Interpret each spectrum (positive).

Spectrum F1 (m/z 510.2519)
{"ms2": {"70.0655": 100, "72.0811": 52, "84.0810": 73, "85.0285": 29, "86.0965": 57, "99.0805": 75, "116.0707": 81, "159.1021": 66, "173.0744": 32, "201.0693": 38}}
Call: Tentative composition C22H40NO12+. This scan alone may not settle the call. Eluted at 1.8 min.
Peak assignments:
  201.0693: C16H9+
  159.1021: C8H15O3+
  99.0805: C6H11O+
  85.0285: C4H5O2+

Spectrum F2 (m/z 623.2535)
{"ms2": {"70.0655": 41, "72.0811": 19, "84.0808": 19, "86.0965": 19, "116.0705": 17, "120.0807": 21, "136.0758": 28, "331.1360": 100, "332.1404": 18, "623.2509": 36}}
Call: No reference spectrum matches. Formula: undetermined. Low-mass fragments fit 120.0807 C8H10N+, 116.0705 C5H10NO2+, 86.0965 C5H12N+, 84.0808 C5H10N+, 72.0811 C4H10N+, 70.0655 C4H8N+. Possible markers: 120.0807 (phenylalanine immonium), 86.0965 (leucine or isoleucine immonium), 84.0808 (lysine or pipecolate immonium). Eluted at 1.8 min.

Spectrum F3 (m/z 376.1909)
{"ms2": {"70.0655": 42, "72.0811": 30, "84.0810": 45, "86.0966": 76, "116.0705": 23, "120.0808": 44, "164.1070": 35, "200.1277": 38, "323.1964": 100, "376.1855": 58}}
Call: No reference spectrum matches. Formula: undetermined. Low-mass fragments fit 120.0808 C8H10N+, 116.0705 C5H10NO2+, 86.0966 C5H12N+, 84.0810 C5H10N+, 72.0811 C4H10N+, 70.0655 C4H8N+. Possible markers: 120.0808 (phenylalanine immonium), 86.0966 (leucine or isoleucine immonium), 84.0810 (lysine or pipecolate immonium). Eluted at 1.9 min.

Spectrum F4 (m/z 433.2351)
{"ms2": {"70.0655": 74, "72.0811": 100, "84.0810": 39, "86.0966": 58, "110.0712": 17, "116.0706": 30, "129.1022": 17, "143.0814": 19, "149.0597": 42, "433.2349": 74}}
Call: Tentative composition C23H33N2O6+. This scan alone may not settle the call. Eluted at 1.9 min.
Peak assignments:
  433.2349: C23H33N2O6+ precursor
  149.0597: C9H9O2+
  143.0814: C6H11N2O2+
  129.1022: C6H13N2O+
  116.0706: C5H10NO2+
  86.0966: C5H12N+
  84.0810: C5H10N+
  72.0811: C4H10N+
  70.0655: C4H8N+

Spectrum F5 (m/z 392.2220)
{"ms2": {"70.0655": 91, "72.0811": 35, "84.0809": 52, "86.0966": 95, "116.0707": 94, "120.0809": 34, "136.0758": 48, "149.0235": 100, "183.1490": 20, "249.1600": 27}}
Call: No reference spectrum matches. Formula: undetermined. Low-mass fragments fit 120.0809 C8H10N+, 116.0707 C5H10NO2+, 86.0966 C5H12N+, 84.0809 C5H10N+, 72.0811 C4H10N+, 70.0655 C4H8N+. Possible markers: 120.0809 (phenylalanine immonium), 86.0966 (leucine or isoleucine immonium), 84.0809 (lysine or pipecolate immonium). Eluted at 1.9 min.

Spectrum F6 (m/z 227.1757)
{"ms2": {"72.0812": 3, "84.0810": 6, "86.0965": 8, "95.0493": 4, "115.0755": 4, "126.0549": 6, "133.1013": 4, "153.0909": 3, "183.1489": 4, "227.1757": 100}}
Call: Tentative composition C12H23N2O2+. This spectrum alone may not be enough to confirm it. Eluted at 1.9 min.
Peak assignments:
  227.1757: C12H23N2O2+ precursor
  183.1489: C10H19N2O+
  153.0909: C9H13O2+
  126.0549: C6H8NO2+
  115.0755: C6H11O2+
  95.0493: C6H7O+
  86.0965: C5H12N+
  84.0810: C5H10N+
  72.0812: C4H10N+

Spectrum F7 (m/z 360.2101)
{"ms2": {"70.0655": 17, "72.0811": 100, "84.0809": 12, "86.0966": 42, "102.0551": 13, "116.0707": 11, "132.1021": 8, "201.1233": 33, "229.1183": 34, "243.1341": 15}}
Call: Ion C16H30N3O6+, likely [M+H]+ of C16H29N3O6; structure open. Eluted at 1.9 min.
Peak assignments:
  243.1341: C11H19N2O4+
  229.1183: C10H17N2O4+
  201.1233: C9H17N2O3+
  132.1021: C6H14NO2+
  116.0707: C5H10NO2+
  102.0551: C4H8NO2+
  86.0966: C5H12N+
  84.0809: C5H10N+
  72.0811: C4H10N+
  70.0655: C4H8N+
Chance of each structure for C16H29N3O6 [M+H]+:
  0.07 Val-Glu-Ile, CCC(C)C(NC(=O)C(CCC(=O)O)NC(=O)C(N)C(C)C)C(=O)O
  0.03 Glu-Val-Ile, CCC(C)C(NC(=O)C(NC(=O)C(N)CCC(=O)O)C(C)C)C(=O)O
  0.90 none of these

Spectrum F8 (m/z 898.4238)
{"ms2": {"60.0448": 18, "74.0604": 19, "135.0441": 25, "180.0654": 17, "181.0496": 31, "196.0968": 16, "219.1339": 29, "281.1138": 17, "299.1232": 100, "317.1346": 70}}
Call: Tentative composition C35H61N11NaO15+. This ion alone may not settle the call. Eluted at 2.0 min.
Peak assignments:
  196.0968: C10H14NO3+
  180.0654: C9H10NO3+
  135.0441: C8H7O2+
  74.0604: C3H8NO+
  60.0448: C2H6NO+

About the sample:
Species: Mus musculus
Acquired on: Q Exactive
Study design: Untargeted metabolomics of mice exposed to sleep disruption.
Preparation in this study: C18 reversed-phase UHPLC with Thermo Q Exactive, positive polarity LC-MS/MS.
Strain: C57BL/6N
Treatment: sleep disruption (group not specified)
Method: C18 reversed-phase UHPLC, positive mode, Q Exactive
Dataset: ONR MouseStudy
Repository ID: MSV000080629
